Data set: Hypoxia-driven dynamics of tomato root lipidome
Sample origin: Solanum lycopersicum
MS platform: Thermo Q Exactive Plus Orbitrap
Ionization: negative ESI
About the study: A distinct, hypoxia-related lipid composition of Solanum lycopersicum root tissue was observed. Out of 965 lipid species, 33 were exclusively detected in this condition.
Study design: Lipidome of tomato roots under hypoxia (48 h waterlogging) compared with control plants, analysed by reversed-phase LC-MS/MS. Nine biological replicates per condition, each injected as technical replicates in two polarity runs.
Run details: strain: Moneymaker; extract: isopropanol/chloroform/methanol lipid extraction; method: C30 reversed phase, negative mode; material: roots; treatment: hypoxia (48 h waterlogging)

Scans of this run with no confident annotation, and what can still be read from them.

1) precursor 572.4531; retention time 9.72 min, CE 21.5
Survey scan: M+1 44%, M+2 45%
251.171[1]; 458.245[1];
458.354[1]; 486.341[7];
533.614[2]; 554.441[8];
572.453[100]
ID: Tentative composition C32H62NO7-.

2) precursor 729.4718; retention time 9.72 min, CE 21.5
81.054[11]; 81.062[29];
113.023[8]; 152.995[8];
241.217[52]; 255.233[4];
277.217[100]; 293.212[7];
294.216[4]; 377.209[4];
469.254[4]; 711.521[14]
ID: Tentative composition C39H70O10P-. This spectrum alone may not be enough to confirm it. The spectrum may be mixed.

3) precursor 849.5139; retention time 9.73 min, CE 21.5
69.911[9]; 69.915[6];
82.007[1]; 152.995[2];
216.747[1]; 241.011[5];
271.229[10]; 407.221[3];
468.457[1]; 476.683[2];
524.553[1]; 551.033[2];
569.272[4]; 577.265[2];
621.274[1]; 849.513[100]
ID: Tentative composition C43H78O14P-.
